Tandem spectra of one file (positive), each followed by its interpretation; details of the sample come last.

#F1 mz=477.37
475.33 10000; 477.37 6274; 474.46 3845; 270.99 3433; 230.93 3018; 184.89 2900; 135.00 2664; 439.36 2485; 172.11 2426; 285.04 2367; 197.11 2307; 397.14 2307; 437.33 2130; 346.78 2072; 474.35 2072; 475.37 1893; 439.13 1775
Tentative composition C28H54KO3+. Another ion of the same compound would help confirm this. Retention 638 s.

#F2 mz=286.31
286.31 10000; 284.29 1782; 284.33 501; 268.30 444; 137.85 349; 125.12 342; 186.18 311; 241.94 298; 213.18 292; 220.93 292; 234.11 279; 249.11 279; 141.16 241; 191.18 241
Fragments: 268.30 C18H38N+, 141.16 C10H21+. Tentative composition C18H40NO+. Retention 548 s.

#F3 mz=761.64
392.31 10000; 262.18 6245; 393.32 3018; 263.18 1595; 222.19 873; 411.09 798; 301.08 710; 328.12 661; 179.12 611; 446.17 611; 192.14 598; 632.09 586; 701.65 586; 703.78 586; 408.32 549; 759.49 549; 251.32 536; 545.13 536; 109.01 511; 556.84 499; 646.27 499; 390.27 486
Tentative composition C44H86N2NaO6+. A better scan would help confirm this. (p = 0.85). Retention 458 s.

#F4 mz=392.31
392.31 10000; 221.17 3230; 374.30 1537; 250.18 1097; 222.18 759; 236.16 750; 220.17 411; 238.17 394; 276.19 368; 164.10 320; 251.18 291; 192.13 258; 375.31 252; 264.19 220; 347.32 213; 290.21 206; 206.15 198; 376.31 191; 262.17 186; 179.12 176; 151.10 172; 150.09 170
Tentative composition C24H42NO3+. A better scan would help confirm this. (p = 0.54). Retention 456 s.

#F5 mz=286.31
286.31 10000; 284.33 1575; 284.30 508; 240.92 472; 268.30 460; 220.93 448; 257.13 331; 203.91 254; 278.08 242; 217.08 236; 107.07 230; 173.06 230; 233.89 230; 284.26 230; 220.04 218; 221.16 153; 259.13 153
Tentative composition C18H40NO+. A better scan would help confirm this. Retention 447 s.

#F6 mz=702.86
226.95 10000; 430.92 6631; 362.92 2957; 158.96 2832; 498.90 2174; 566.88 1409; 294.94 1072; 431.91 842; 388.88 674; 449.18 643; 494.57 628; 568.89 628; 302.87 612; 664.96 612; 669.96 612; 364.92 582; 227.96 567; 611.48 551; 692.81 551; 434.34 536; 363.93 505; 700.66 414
Probably not a sample metabolite as such: salt cluster ion, C10H6O16F6Na9+. (p = 0.91). Retention 672 s.

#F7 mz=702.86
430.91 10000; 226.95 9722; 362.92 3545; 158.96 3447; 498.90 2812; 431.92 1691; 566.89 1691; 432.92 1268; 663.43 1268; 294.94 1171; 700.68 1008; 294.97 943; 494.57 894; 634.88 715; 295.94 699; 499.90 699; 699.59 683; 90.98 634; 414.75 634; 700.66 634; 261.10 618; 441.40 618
Probably not a sample metabolite as such: salt cluster ion, C10H6O16F6Na9+. (p = 0.91). Retention 735 s.

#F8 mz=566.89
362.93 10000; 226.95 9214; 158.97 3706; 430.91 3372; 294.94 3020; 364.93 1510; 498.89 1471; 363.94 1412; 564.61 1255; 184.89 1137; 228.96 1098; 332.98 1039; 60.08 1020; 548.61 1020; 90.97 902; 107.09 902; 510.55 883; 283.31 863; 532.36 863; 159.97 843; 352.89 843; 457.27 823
Reads as inorganic or metal-containing ion. (p = 0.80). Retention 698 s.

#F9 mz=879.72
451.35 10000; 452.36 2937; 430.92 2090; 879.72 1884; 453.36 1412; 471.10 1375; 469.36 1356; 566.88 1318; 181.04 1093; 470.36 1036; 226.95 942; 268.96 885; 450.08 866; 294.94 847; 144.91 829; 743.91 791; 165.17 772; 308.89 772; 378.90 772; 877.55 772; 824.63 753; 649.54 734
Tentative composition C58H96NaO4+. A better scan would help confirm this. Retention 630 s.

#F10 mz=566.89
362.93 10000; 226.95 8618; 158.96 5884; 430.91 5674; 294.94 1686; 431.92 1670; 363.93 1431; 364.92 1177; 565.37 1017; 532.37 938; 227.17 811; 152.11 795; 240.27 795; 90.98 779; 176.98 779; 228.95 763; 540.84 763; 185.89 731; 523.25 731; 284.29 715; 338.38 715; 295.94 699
Reads as inorganic or metal-containing ion. (p = 0.80). Retention 730 s.

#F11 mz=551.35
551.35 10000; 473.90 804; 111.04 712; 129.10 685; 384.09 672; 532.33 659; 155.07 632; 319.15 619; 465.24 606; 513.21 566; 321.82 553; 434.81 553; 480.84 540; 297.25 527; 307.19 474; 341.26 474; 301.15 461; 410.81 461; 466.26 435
Tentative composition C29H52NaO8+. Another ion of the same compound would help confirm this. Retention 391 s.

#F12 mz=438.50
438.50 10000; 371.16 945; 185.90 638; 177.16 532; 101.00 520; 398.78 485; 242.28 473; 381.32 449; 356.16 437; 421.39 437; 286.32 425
Tentative composition C30H64N+. A better scan would help confirm this. Retention 704 s.

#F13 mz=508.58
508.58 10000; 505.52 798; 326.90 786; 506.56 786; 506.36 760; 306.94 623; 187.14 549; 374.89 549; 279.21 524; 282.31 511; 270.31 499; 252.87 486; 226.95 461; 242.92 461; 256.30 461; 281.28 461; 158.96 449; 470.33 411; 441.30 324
Tentative composition C35H74N+. A better scan would help confirm this. Retention 699 s.

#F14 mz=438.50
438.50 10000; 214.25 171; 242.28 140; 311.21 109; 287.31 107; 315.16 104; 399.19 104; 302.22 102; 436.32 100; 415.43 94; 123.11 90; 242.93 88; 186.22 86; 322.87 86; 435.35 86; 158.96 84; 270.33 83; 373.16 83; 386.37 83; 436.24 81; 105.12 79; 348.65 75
Fragments: 242.28 C16H36N+, 214.25 C14H32N+, 186.22 C12H28N+. Tentative composition C30H64N+. Retention 666 s.

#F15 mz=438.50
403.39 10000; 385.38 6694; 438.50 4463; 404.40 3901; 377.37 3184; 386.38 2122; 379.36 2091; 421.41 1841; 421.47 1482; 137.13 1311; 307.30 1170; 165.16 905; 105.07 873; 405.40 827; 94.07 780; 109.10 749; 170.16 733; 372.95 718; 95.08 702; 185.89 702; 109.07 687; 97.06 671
Tentative composition C30H64N+. A better scan would help confirm this. Retention 638 s.

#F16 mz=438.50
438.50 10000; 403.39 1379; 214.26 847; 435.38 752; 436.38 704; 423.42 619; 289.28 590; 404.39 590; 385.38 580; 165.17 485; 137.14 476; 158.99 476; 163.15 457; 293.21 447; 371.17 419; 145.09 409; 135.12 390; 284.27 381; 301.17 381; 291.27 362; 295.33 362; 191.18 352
Tentative composition C30H64N+. A better scan would help confirm this. Retention 641 s.

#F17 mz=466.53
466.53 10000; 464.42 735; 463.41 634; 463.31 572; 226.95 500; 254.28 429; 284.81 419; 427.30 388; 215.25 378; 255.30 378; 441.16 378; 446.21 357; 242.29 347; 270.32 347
Tentative composition C32H68N+. May be an in-source fragment. Retention 653 s.

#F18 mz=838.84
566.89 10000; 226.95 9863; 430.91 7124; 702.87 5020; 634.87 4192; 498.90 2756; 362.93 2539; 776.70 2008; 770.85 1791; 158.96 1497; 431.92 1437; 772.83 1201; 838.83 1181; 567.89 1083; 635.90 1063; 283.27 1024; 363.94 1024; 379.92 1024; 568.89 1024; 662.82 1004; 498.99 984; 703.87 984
Probably not a sample metabolite as such: salt cluster ion, C12H8O20F6Na11+. (p = 0.92). Retention 678 s.

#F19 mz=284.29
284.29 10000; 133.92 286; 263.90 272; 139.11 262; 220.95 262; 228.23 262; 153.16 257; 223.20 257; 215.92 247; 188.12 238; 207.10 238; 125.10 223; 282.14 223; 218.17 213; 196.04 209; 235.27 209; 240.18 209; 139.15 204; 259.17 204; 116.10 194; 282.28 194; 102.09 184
Main product ions: 228.23 C14H30NO+, 153.16 C11H21+, 102.09 C5H12NO+. Tentative composition C18H38NO+. Retention 545 s.

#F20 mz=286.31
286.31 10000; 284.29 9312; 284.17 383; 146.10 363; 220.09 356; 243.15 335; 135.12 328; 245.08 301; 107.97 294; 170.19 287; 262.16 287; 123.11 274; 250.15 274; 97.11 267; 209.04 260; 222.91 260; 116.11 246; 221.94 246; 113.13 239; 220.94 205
The ion is C18H40NO+. A better scan would help confirm this. Retention 542 s.

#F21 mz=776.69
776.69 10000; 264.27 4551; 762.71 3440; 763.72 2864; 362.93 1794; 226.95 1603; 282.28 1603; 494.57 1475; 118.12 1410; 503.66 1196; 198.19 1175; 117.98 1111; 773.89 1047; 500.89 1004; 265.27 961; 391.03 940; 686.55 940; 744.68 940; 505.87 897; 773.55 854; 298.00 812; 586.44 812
Tentative composition C50H91NNaO3+. Another ion of the same compound would help confirm this. Retention 736 s.

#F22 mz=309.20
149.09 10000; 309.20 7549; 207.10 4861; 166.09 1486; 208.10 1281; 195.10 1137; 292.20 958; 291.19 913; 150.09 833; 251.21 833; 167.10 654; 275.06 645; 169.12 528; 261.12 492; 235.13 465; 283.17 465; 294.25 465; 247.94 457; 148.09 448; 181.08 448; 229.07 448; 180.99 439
Fragment formulas: 207.10 C10H16NaO3+, 149.09 C8H14NaO+. Tentative composition C16H30NaO4+. (p = 0.68). Retention 314 s.

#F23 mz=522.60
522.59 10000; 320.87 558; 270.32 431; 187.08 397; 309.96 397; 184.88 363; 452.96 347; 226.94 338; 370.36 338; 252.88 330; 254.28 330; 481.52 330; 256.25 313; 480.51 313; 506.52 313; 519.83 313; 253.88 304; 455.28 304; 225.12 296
Tentative composition C36H76N+. A better scan would help confirm this. Retention 729 s.

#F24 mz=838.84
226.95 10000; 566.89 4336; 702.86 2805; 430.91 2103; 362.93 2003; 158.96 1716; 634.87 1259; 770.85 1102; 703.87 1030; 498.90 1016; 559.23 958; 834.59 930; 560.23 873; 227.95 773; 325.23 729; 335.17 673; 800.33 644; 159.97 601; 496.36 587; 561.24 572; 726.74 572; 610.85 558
Probably not a sample metabolite as such: salt cluster ion, C12H8O20F6Na11+. (p = 0.77). Retention 711 s.

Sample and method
Species: Cyanobacteria
MS platform: maXis
Preparation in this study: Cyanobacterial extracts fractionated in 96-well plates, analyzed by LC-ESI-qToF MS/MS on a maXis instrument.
Method: LC-ESI-qToF MS/MS, maXis
Title: Cyanobacteria
